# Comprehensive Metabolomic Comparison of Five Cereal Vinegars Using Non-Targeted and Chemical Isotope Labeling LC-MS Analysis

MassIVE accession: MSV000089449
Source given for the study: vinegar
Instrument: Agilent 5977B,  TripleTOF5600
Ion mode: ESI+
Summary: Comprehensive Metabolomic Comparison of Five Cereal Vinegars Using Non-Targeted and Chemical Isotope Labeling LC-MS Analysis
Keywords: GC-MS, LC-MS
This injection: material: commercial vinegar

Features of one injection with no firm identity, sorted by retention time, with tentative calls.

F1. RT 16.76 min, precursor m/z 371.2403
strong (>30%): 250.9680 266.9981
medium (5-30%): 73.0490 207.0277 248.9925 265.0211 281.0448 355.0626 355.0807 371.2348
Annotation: Reads as siloxane background ion.

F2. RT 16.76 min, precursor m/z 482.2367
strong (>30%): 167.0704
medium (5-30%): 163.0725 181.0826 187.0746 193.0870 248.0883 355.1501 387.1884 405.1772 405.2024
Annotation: The ion is C24H36NO9+. A better scan would help confirm this.

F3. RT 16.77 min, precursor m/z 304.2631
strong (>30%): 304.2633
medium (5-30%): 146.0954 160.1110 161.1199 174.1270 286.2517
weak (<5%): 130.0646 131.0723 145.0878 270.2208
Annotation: C20H34NO+; most likely C20H33NO as [M+H]+. No structure assigned.

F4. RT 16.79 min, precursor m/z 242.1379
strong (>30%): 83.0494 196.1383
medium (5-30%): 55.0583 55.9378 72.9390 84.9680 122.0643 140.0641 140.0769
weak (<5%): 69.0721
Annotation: The ion is C12H20NO4+. A better scan would help confirm this. Some main peaks are unassigned, so the spectrum may be mixed.

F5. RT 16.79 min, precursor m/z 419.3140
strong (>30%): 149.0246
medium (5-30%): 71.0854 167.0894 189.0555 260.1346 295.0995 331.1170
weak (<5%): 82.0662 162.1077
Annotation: Tentatively Diisononyl phthalate, CC(C)CCCCCCOC(=O)c1ccccc1C(=O)OCCCCCCC(C)C or a related isomer (C26H42O4, [M+H]+).
Ranked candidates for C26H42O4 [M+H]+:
- Diisononyl phthalate, CC(C)CCCCCCOC(=O)c1ccccc1C(=O)OCCCCCCC(C)C, p=0.21
- Octyl decyl phthalate, CCCCCCCCCCOC(=O)c1ccccc1C(=O)OCCCCCCCC, p=0.05
- Dinonyl phthalate, CCCCCCCCCOC(=O)c1ccccc1C(=O)OCCCCCCCCC, p=0.04
- CCCCC(C)CCCOC(=O)c1ccccc1C(=O)OCCCCCCC(C)C, p=0.04
- 2-O-(5-methylhexyl) 1-O-undecyl benzene-1,2-dicarboxylate, CCCCCCCCCCCOC(=O)c1ccccc1C(=O)OCCCCC(C)C, p=0.04
- other, p=0.62

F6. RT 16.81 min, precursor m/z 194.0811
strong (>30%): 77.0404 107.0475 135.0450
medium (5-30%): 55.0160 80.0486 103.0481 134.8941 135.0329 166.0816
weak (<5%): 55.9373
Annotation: Ion formula probably C10H12NO3+. The call may need more than this one scan. Some main peaks are unassigned, so the spectrum may be mixed.

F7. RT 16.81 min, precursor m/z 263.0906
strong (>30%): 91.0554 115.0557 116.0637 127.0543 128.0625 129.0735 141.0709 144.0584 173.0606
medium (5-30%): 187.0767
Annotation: Fragments: 141.0709 C11H9+, 127.0543 C10H7+, 115.0557 C9H7+, 91.0554 C7H7+. The ion is C14H15O5+.

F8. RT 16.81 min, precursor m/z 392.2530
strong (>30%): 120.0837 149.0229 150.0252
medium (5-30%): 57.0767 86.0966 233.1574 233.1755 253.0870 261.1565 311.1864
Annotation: Ion formula probably C19H35N3NaO4+. Another ion of the same compound would help confirm this.

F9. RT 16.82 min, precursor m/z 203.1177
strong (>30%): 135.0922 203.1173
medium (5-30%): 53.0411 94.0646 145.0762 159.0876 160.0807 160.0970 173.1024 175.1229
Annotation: Ion formula probably C12H15N2O+. The call may need more than this one scan.
Ranked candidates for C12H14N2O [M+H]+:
- 2-(furan-2-ylmethyl)-3,5,6-trimethylpyrazine, Cc1nc(C)c(Cc2ccco2)nc1C, p=0.36
- other, p=0.64

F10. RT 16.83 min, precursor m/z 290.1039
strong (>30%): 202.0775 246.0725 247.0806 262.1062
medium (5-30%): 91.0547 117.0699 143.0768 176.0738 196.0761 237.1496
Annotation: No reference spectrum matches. No formula scored well. Small ions: 117.0699 C9H9+, 91.0547 C7H7+.

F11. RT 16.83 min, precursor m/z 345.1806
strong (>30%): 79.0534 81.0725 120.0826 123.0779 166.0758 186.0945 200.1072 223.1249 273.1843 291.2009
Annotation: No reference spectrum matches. No formula scored well.

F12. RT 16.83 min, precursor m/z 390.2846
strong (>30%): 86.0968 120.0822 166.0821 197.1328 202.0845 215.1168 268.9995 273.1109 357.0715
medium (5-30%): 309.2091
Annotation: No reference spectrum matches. No formula scored well. Small ions: 120.0822 C8H10N+, 86.0968 C5H12N+.

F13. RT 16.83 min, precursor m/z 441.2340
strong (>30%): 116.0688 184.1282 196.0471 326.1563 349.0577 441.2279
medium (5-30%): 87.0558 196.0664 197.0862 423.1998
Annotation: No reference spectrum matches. No formula scored well. Small ions: 87.0558 C3H7N2O+.

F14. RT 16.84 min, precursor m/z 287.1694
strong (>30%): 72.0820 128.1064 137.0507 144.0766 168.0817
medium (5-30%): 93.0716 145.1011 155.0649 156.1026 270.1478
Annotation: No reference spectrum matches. No formula scored well. Small ions: 144.0766 C5H10N3O2+, 72.0820 C4H10N+.

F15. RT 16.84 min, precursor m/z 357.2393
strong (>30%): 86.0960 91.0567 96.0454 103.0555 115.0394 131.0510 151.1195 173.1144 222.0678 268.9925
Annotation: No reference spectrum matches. No formula scored well. Small ions: 115.0394 C5H7O3+, 96.0454 C5H6NO+, 86.0960 C5H12N+.

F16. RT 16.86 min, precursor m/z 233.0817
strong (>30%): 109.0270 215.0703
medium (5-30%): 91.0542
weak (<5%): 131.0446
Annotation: Ion formula probably C13H13O4+.

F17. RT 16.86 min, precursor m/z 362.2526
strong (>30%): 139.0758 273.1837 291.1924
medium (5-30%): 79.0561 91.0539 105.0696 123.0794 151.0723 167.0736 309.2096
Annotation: Ion formula probably C18H36NO6+. Some main peaks are unassigned, so the spectrum may be mixed.

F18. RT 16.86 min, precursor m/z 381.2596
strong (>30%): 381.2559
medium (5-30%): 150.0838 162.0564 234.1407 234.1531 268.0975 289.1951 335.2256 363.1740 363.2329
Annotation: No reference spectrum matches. No formula scored well.

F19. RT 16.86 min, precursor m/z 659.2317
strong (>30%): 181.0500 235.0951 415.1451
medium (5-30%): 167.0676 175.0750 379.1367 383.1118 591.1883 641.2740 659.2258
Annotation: C33H39O14+; most likely C33H38O14 as [M+H]+. No structure assigned. A better scan would help confirm this.

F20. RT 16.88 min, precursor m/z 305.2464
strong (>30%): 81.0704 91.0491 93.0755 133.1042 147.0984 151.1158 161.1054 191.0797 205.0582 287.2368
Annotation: Peaks explained: 287.2368 C20H31O+, 81.0704 C6H9+. C20H33O2+; most likely C20H32O2 as [M+H]+. No structure assigned.

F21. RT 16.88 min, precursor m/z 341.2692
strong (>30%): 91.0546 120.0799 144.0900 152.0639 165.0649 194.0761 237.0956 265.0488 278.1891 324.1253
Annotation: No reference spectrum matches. No formula scored well. Small ions: 91.0546 C7H7+.

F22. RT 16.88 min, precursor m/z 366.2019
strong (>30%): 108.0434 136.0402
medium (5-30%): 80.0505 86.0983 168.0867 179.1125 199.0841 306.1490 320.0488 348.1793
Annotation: Ion formula probably C18H28N3O5+.

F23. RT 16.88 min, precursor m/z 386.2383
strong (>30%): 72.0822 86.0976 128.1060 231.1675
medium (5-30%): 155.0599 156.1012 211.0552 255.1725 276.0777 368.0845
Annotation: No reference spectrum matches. No formula scored well. Small ions: 86.0976 C5H12N+.

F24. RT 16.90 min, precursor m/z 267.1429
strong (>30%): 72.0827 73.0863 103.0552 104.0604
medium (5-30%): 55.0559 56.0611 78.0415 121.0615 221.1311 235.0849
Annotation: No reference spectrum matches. No formula scored well. Small ions: 103.0552 C8H7+.

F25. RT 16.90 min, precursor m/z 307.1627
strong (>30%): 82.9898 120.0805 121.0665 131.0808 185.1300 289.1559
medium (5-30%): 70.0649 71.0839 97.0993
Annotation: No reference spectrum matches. No formula scored well. Small ions: 131.0808 C5H11N2O2+, 120.0805 C8H10N+, 70.0649 C4H8N+.

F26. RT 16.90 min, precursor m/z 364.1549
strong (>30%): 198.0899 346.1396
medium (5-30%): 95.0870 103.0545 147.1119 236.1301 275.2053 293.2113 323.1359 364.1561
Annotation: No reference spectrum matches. No formula scored well. Small ions: 103.0545 C8H7+.

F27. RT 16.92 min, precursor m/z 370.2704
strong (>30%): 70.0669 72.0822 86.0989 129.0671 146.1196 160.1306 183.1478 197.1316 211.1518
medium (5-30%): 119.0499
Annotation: Ion formula probably C19H36N3O4+. A better scan would help confirm this.

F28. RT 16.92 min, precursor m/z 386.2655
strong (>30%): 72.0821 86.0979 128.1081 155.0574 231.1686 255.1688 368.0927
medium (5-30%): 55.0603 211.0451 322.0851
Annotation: The ion is C19H36N3O5+. Another ion of the same compound would help confirm this.

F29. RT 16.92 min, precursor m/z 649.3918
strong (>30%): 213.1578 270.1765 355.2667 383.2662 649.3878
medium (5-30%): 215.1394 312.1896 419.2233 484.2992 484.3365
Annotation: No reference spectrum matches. No formula scored well.

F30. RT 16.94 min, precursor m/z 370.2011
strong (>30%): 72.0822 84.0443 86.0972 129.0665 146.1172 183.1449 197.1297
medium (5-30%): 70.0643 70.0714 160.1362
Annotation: Ion formula probably C22H28NO4+.

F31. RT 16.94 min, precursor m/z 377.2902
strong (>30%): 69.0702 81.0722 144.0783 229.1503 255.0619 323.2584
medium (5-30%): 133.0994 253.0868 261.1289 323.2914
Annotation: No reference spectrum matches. No formula scored well. Mass differences fit 3 H2O to 323.2584. Small ions: 69.0702 C5H9+.

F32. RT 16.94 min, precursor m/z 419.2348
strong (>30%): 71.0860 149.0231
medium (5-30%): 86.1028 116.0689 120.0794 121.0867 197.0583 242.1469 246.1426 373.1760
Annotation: C22H32N3O5+; most likely C22H31N3O5 as [M+H]+. No structure assigned. What was isolated is the M+1 isotope of that ion.

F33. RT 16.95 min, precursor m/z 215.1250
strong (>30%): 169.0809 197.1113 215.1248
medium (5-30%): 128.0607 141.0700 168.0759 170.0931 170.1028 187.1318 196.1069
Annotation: Ion formula probably C14H16NO+. What was isolated is the M+1 isotope of that ion.

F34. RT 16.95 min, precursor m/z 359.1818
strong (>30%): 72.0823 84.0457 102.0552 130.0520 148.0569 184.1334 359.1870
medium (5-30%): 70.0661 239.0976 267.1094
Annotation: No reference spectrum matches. No formula scored well. Small ions: 102.0552 C4H8NO2+, 84.0457 C4H6NO+, 70.0661 C4H8N+.
